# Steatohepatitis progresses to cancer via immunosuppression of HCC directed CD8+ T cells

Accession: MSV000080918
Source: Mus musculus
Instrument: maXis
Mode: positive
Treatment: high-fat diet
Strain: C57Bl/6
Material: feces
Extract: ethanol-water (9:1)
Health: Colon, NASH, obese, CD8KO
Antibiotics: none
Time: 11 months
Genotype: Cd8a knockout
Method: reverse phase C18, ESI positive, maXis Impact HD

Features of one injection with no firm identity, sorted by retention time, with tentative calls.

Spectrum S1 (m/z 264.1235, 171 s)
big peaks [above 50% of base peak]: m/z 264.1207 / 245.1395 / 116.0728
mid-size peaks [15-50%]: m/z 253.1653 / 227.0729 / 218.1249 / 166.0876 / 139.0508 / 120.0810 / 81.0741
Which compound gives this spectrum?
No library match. No confident formula. By mass alone: 120.0810 C8H10N+.

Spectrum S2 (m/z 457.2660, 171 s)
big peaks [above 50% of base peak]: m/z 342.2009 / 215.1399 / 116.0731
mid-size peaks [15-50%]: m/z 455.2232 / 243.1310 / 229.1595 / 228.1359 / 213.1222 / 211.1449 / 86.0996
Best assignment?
Best ion formula, uncertain: C21H37N4O7+.

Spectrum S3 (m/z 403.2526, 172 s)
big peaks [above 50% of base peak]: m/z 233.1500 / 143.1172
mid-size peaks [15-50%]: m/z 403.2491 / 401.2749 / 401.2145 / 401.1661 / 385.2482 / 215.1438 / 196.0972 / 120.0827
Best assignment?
Best ion formula, uncertain: C18H35N4O6+. A better scan would help confirm this.

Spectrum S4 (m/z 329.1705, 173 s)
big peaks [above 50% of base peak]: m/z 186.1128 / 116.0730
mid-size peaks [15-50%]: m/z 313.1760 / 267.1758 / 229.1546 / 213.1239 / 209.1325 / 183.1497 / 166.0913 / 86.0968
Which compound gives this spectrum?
Best ion formula, uncertain: C15H25N2O6+. A better scan would help confirm this. Much of the strong signal is not assigned to this ion.

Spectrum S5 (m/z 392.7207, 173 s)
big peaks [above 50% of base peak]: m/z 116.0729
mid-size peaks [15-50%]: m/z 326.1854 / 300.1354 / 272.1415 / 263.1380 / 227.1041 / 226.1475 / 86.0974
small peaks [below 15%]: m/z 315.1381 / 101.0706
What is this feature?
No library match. No confident formula. By mass alone: 101.0706 C4H9N2O+, 86.0974 C5H12N+.

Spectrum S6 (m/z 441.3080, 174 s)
big peaks [above 50% of base peak]: m/z 441.3085 [C22H41N4O5+ precursor]
mid-size peaks [15-50%]: m/z 326.2445 [C17H32N3O3+] / 195.1477 / 185.1650 [C10H21N2O+] / 116.0719 [C5H10NO2+]
small peaks [below 15%]: m/z 439.2579 / 298.2480 / 229.1559 [C11H21N2O3+] / 213.1622 / 213.1286 [C15H17O+]
Best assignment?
Likely formula C22H40N4O5 ([M+H]+, ion C22H41N4O5+). (p = 0.90)

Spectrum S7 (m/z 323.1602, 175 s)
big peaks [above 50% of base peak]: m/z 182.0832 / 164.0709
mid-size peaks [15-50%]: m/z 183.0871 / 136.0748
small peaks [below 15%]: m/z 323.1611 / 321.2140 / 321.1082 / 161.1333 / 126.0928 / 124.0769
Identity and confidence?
Likely formula C16H22N2O5 ([M+H]+, ion C16H23N2O5+).

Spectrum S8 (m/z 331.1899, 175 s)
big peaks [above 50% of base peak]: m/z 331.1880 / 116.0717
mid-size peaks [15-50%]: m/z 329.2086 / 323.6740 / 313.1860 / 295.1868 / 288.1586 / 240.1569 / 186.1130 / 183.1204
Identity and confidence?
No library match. No confident formula. By mass alone: 116.0717 C5H10NO2+.

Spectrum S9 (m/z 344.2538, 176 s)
big peaks [above 50% of base peak]: m/z 342.2411 / 213.1607 [C11H21N2O2+] / 86.0987
mid-size peaks [15-50%]: m/z 344.2584 [C17H34N3O4+ precursor] / 342.1989 / 231.1721 [C11H23N2O3+] / 229.1568 [C11H21N2O3+] / 214.1602 [C15H20N+] / 211.1444 [C11H19N2O2+] / 185.1650 [C10H21N2O+]
Identity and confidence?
Likely formula C17H33N3O4 ([M+H]+, ion C17H34N3O4+). A better scan would help confirm this. (p = 0.75).
Possible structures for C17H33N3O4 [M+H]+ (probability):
  Ile-Val-Ile, CCC(C)C(N)C(=O)NC(C(=O)NC(C(=O)O)C(C)CC)C(C)C: 15%
  Leu-Val-Ile, CCC(C)C(NC(=O)C(NC(=O)C(N)CC(C)C)C(C)C)C(=O)O: 6%
  Leu-Val-Leu, CC(C)CC(N)C(=O)NC(C(=O)NC(CC(C)C)C(=O)O)C(C)C: 4%
  Val-Ile-Ile, CCC(C)C(NC(=O)C(NC(=O)C(N)C(C)C)C(C)CC)C(=O)O: 4%
  Ile-Val-Leu, CCC(C)C(N)C(=O)NC(C(=O)NC(CC(C)C)C(=O)O)C(C)C: 4%
  something else: 67%

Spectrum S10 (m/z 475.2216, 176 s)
big peaks [above 50% of base peak]: m/z 229.1551 [C11H21N2O3+]
mid-size peaks [15-50%]: m/z 475.2210 [C20H35N4O7S+ precursor] / 230.1579 / 171.0758
small peaks [below 15%]: m/z 473.3062 / 473.2664 / 473.2252 / 200.1252 / 116.0738 / 86.0988
Best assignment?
Best ion formula, uncertain: C20H35N4O7S+. (p = 0.58)

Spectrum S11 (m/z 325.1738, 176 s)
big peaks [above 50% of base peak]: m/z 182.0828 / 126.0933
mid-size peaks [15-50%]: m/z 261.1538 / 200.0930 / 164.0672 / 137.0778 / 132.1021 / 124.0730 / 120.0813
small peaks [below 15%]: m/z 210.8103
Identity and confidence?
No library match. No confident formula. By mass alone: 120.0813 C8H10N+.

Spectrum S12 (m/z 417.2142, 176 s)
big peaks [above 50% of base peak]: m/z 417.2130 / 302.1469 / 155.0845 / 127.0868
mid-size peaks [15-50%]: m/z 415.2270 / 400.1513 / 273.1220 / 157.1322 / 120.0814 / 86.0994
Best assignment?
Best ion formula, uncertain: C21H29N4O5+.

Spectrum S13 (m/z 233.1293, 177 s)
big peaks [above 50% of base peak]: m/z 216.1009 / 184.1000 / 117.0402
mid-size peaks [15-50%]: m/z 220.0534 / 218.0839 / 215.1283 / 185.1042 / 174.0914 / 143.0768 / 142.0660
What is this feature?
Best ion formula, uncertain: C13H17N2O2+. Much of the strong signal is not assigned to this ion.

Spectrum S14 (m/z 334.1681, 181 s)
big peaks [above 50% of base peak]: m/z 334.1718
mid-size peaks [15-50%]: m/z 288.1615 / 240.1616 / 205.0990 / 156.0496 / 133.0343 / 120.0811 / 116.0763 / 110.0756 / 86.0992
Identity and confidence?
Ion formula C15H28NO5S+; adduct and structure open. A better scan would help confirm this.

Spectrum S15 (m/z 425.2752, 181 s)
big peaks [above 50% of base peak]: m/z 425.2769 [C21H37N4O5+ precursor] / 310.2109 / 211.1450 [C11H19N2O2+]
mid-size peaks [15-50%]: m/z 197.1322 / 183.1504 [C10H19N2O+]
small peaks [below 15%]: m/z 311.2149 / 213.1223 / 169.1339 [C9H17N2O+] / 120.0806 [C8H10N+] / 116.0716 [C5H10NO2+]
Annotation?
Likely formula C21H36N4O5 ([M+H]+, ion C21H37N4O5+). (p = 0.97).
Possible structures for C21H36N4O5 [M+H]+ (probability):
  CC(C)CC(N)C(=O)N1CCCC1C(=O)NC(C(=O)N1CCCC1C(=O)O)C(C)C (in silico): 7%
  CCC(C)C(N)C(=O)N1CCCC1C(=O)NC(C(=O)N1CCCC1C(=O)O)C(C)C (in silico): 5%
  something else: 88%

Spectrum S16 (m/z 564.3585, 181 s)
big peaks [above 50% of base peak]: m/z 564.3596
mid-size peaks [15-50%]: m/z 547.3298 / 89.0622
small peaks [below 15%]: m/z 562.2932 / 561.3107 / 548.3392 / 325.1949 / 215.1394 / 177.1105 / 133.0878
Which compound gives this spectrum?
Best ion formula, uncertain: C24H54NO13+.

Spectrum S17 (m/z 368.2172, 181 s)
big peaks [above 50% of base peak]: m/z 253.1559 [C13H21N2O3+] / 140.0712 [C7H10NO2+]
mid-size peaks [15-50%]: m/z 225.1590 / 207.1141 [C11H15N2O2+] / 116.0726 / 112.0780
small peaks [below 15%]: m/z 173.1287 [C8H17N2O2+] / 141.0739 / 120.0819 [C8H10N+] / 86.0980
Which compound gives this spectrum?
Likely formula C18H29N3O5 ([M+H]+, ion C18H30N3O5+). A better scan would help confirm this. (p = 0.74)

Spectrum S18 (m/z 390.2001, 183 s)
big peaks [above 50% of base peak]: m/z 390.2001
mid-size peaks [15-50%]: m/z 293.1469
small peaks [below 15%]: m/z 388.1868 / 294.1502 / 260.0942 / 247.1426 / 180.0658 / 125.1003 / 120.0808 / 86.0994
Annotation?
Best ion formula, uncertain: C18H29N3NaO5+. Another ion of the same compound would help confirm this.

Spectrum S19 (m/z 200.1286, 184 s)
big peaks [above 50% of base peak]: m/z 200.1291 [C10H18NO3+ precursor] / 116.0718 [C5H10NO2+ (C5H8O lost)]
small peaks [below 15%]: m/z 182.1158 / 181.0865 / 154.1226 [C9H16NO+ (CH2O2 lost)] / 135.0803 [C9H11O+ (CH7NO2 lost)] / 111.0486 / 85.0691 / 79.9013 / 79.0215
Which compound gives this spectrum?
Likely formula C10H17NO3 ([M+H]+, ion C10H18NO3+). A better scan would help confirm this. (p = 0.85)

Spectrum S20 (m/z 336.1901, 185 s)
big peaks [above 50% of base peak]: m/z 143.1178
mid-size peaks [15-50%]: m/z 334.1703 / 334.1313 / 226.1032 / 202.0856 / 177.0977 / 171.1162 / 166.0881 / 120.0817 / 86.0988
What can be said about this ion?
Best ion formula, uncertain: C17H26N3O4+. A better scan would help confirm this.

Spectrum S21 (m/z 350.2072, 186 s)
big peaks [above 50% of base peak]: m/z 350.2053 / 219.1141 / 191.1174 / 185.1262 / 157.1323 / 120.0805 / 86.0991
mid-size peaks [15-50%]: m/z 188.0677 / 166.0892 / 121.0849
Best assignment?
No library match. No confident formula. By mass alone: 120.0805 C8H10N+.

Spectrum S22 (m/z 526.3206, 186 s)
big peaks [above 50% of base peak]: m/z 526.3239 [C25H44N5O7+ precursor] / 215.1401 [C10H19N2O3+]
mid-size peaks [15-50%]: m/z 312.1860 / 217.1169 / 197.1304 [C10H17N2O2+] / 169.1333 / 116.0708 [C5H10NO2+] / 86.1008
small peaks [below 15%]: m/z 213.1226 [C8H15N5O2+•] / 183.1487
Which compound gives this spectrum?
Likely formula C25H43N5O7 ([M+H]+, ion C25H44N5O7+). A better scan would help confirm this. (p = 0.72)

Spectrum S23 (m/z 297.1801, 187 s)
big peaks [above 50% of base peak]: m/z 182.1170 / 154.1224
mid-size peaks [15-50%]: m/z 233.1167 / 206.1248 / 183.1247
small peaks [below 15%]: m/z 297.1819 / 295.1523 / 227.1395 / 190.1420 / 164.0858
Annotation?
Ion formula C15H25N2O4+; adduct and structure open. A better scan would help confirm this.

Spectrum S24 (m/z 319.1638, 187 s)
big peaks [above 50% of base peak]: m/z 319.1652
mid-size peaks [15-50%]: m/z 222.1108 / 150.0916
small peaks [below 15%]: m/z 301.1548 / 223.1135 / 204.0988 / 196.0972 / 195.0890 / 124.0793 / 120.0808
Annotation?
Best ion formula, uncertain: C17H23N2O4+. A better scan would help confirm this.

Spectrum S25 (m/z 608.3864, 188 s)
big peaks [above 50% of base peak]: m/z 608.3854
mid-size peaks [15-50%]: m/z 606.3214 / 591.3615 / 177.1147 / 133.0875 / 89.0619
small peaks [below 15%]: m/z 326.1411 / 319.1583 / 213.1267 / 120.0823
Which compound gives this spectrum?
Best ion formula, uncertain: C26H58NO14+.

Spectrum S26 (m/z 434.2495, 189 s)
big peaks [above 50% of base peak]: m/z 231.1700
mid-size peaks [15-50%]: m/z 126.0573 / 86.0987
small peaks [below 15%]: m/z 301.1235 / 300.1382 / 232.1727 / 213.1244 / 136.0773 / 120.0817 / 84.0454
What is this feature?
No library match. No confident formula. Precursor loses C8H13NO5 to 231.1700. By mass alone: 136.0773 C8H10NO+, 120.0817 C8H10N+, 84.0454 C4H6NO+.

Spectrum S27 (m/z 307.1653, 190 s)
big peaks [above 50% of base peak]: m/z 164.0717 [C9H10NO2+]
mid-size peaks [15-50%]: m/z 307.1613 / 291.1704 / 182.0834 / 180.1010 / 138.0928 [C8H12NO+] / 136.0765 [C8H10NO+]
small peaks [below 15%]: m/z 289.1534 / 184.0959 / 86.0996
What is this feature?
Best ion formula, uncertain: C16H23N2O4+. A better scan would help confirm this. (p = 0.81)

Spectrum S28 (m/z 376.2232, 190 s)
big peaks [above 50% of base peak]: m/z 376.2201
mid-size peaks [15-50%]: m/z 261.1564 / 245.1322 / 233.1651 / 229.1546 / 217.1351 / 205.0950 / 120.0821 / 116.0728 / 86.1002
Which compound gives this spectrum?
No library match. No confident formula. By mass alone: 120.0821 C8H10N+.

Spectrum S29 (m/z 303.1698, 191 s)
big peaks [above 50% of base peak]: m/z 180.1028 [C10H14NO2+]
mid-size peaks [15-50%]: m/z 303.1703 [C17H23N2O3+ precursor]
small peaks [below 15%]: m/z 301.1585 / 249.1438 / 188.0915 / 181.1064 / 124.0761 [C7H10NO+] / 120.0820 [C8H10N+] / 96.0849 / 87.0514
Annotation?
Likely formula C17H22N2O3 ([M+H]+, ion C17H23N2O3+). (p = 0.81)

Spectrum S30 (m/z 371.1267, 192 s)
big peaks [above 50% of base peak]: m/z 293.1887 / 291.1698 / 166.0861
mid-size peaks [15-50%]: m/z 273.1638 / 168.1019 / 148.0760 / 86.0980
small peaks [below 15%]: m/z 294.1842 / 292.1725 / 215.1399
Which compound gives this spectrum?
Best ion formula, uncertain: C16H23N2O6S+. Another ion of the same compound would help confirm this.

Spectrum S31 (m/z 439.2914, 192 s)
big peaks [above 50% of base peak]: m/z 439.2917 [C22H39N4O5+ precursor]
mid-size peaks [15-50%]: m/z 326.2072 [C16H28N3O4+] / 229.1590 [C16H21O+] / 215.1447 [C15H19O+] / 211.1432 / 195.1142 [C10H15N2O2+] / 183.1501 [C10H19N2O+] / 169.1347 [C9H17N2O+] / 120.0812 [C8H10N+]
small peaks [below 15%]: m/z 86.0978 [C5H12N+]
Identity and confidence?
Best ion formula, uncertain: C22H39N4O5+. (p = 0.58).
Possible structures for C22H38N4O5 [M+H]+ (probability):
  CC(C)CC(N)C(=O)N1CCCC1C(=O)N1CCCC1C(=O)NC(CC(C)C)C(=O)O: 14%
  something else: 86%

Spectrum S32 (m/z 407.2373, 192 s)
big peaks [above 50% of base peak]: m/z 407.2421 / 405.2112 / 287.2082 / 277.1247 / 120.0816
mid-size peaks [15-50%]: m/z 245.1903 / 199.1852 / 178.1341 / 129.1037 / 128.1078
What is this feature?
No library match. No confident formula. By mass alone: 129.1037 C6H13N2O+, 128.1078 C7H14NO+, 120.0816 C8H10N+.

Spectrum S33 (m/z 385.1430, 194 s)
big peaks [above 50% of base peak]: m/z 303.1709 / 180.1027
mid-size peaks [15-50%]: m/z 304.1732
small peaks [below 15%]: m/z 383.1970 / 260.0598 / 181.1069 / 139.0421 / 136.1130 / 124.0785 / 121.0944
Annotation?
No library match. Tentative formulas, best first: C17H25N2O6S+, score 0.12.

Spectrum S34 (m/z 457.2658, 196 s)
big peaks [above 50% of base peak]: m/z 342.2013 / 243.1341 [C11H19N2O4+] / 215.1394 [C10H19N2O3+]
mid-size peaks [15-50%]: m/z 343.2065 / 196.0960 / 116.0722
small peaks [below 15%]: m/z 324.1913 / 245.1910 [C17H25O+] / 229.1527 / 132.1036
Annotation?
Best ion formula, uncertain: C21H37N4O7+. (p = 0.82)
